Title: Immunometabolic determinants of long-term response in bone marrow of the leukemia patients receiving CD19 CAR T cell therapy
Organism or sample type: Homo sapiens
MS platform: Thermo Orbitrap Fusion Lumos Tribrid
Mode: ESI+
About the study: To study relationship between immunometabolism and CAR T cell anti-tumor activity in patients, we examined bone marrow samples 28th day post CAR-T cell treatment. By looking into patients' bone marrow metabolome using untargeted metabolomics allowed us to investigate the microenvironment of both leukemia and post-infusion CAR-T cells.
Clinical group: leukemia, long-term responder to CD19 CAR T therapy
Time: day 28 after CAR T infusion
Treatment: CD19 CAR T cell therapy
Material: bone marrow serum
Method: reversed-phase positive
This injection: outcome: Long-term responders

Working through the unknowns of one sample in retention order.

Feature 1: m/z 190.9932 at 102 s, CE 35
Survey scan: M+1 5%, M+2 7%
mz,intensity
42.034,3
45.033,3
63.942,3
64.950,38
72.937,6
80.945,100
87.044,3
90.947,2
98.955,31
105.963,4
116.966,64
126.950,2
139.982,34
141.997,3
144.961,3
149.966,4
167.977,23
Likely inorganic or metal-containing ion. Confidence 0.80.

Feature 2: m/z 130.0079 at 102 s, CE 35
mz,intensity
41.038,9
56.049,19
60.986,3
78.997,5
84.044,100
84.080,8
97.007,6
Not annotated. The spectrum may be mixed.

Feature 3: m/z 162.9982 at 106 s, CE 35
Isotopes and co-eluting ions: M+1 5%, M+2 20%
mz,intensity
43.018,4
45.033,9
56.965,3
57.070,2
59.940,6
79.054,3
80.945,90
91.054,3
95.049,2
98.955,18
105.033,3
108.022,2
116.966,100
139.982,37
Likely inorganic or metal-containing ion. Confidence 0.80.

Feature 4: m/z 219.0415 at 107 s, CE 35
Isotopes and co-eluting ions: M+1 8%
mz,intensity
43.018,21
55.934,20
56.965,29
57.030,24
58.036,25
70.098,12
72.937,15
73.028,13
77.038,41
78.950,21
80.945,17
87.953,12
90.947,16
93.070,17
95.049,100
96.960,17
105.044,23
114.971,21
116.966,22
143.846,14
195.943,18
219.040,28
Tentative formulas, best first: C8H12O5P+ (score 0.08, explains 30%).

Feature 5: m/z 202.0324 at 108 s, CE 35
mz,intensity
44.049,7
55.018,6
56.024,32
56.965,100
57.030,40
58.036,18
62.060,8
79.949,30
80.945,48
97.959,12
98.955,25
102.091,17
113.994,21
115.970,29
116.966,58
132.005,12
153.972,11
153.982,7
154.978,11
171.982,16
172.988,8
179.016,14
Unassigned. The spectrum may be mixed.

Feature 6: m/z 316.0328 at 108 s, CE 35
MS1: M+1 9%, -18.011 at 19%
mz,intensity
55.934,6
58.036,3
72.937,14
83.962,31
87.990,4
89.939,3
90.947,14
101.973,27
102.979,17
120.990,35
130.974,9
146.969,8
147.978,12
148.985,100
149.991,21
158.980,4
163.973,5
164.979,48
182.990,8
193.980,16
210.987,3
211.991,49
Likely inorganic or metal-containing ion. Confidence 0.80.

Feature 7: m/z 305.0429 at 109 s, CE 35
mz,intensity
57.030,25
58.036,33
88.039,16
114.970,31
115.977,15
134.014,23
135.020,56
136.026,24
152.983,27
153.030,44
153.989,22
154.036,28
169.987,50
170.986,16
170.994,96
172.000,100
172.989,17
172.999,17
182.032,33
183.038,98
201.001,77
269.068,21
No confident match or formula.

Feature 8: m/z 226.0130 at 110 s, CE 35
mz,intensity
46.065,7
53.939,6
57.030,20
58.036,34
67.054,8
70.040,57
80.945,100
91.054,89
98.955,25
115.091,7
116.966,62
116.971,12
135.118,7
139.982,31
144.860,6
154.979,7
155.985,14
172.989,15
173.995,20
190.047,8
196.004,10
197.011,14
No annotation.
